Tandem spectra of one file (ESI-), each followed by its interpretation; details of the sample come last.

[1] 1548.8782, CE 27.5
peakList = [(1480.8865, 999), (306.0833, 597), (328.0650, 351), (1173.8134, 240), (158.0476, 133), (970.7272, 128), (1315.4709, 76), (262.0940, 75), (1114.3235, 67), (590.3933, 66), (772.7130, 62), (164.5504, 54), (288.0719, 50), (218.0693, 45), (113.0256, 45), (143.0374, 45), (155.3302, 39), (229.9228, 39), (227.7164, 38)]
C74H131N3NaO29-; most likely C73H131N3O27 as [M-H+HCOONa]-. No structure assigned. This ion alone may not settle the call. Elutes at 12.4 min.

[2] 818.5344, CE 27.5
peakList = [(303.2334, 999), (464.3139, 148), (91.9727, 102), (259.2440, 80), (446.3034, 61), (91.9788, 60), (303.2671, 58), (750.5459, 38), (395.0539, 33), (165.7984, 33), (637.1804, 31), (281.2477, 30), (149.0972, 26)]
Probably PE O-38:5, C43H78NO7P, as [M-H+HCOONa]-. This ion alone may not settle the call. Elutes at 12.4 min.

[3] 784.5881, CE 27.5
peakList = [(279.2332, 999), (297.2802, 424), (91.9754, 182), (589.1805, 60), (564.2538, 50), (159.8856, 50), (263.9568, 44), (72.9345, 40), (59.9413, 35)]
C44H83NO8P-; most likely C44H84NO8P as [M-H]-. No structure assigned. Class: Glycerophospholipids. Elutes at 12.5 min.

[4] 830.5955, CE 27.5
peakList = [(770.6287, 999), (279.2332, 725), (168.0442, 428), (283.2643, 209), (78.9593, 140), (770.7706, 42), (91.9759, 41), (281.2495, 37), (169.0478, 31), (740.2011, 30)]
Composition C45H85NO10P-; not identified further. Class: Glycerophospholipids. The spectrum may be mixed. Elutes at 12.6 min.

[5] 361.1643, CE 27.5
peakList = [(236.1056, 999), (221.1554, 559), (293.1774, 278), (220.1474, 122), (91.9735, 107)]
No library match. Formula candidates: C20H25O6- 0.81. The first would be C20H26O6 as [M-H]-. Elutes at 12.6 min.

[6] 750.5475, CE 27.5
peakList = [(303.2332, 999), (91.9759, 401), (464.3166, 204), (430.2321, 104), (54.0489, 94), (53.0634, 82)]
C43H77NO7P-; most likely C43H78NO7P as [M-H]-. No structure assigned. Class: Glycerophospholipids. Elutes at 12.7 min.

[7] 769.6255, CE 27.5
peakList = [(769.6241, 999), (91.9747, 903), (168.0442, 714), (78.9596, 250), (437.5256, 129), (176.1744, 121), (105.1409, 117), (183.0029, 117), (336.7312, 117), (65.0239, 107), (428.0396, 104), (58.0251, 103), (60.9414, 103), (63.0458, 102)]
Best ion formula, uncertain: C44H86N2O6P-. Elutes at 12.7 min.

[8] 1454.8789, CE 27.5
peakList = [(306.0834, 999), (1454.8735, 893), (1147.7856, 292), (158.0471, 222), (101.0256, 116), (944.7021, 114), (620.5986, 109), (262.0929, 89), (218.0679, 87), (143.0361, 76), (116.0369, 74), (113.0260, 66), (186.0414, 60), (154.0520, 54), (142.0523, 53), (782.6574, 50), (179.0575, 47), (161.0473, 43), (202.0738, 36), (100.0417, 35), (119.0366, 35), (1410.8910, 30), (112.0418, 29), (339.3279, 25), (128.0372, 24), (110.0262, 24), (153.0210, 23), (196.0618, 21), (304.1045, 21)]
Best ion formula, uncertain: C71H128N3O27-. Class: Sphingolipids. Elutes at 12.7 min.

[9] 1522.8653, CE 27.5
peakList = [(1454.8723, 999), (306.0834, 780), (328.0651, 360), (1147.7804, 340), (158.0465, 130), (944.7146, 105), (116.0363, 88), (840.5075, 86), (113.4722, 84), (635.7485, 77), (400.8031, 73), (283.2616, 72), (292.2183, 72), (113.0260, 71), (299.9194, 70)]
[M-H+HCOONa]- of C71H129N3O27; a weak lead is CCCCCCCCCCCCCC=CC(O)C(COC1OC(CO)C(OC2OC(CO)C(OC3OC(CO)C(O)C(O)C3NC(C)=O)C(OC3(C(=O)O)CC(O)C(NC(=O)CO)C(C(O)C(O)CO)O3)C2O)C(O)C1O)NC(=O)CCCCCCCCCCCCCCCCCCCCC or something close to it. Class: Sphingolipids. This ion alone may not settle the call. Elutes at 12.7 min.

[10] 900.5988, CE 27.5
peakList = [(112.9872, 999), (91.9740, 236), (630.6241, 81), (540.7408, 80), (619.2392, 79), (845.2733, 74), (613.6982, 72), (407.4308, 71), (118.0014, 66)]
Best ion formula, uncertain: C48H87NO12P-. This ion alone may not settle the call. Elutes at 12.7 min.

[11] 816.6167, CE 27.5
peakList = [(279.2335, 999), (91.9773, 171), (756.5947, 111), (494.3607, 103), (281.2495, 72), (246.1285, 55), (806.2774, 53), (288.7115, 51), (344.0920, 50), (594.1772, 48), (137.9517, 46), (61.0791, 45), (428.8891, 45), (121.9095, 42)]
C45H87NO9P-; most likely C44H86NO7P as [M+HCOO]-. No structure assigned. Class: Glycerophospholipids. Elutes at 12.7 min.

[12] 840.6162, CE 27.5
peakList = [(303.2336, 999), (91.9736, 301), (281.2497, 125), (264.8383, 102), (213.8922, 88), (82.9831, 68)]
C47H87NO9P-; most likely C46H86NO7P as [M+HCOO]-. No structure assigned. Class: Glycerophospholipids. A better scan would help confirm this. Elutes at 12.7 min.

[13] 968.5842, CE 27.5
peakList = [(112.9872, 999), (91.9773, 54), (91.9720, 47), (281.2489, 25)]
Best ion formula, uncertain: C49H86F3NO12P-. This ion alone may not settle the call. Elutes at 12.8 min.

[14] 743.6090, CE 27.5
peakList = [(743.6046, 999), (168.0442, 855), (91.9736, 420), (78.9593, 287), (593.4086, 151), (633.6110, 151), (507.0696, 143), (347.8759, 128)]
Tentatively the lipid SM 37:1;O2 (C42H85N2O6P, [M-H]-). Elutes at 12.8 min.

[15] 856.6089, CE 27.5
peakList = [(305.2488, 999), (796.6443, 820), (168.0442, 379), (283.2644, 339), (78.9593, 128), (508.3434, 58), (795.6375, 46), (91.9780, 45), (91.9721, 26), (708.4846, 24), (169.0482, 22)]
Probably PC 38:3, C46H86NO8P, as [M+HCOO]-. Elutes at 12.8 min.

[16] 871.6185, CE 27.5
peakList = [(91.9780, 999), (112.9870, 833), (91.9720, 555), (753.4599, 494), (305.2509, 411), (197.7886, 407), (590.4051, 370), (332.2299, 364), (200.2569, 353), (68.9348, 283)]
Best ion formula, uncertain: C48H89NO10P-. What was isolated is the M+1 isotope of that ion. Elutes at 12.8 min.

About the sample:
Instrument: Thermo Q Exactive Orbitrap
Study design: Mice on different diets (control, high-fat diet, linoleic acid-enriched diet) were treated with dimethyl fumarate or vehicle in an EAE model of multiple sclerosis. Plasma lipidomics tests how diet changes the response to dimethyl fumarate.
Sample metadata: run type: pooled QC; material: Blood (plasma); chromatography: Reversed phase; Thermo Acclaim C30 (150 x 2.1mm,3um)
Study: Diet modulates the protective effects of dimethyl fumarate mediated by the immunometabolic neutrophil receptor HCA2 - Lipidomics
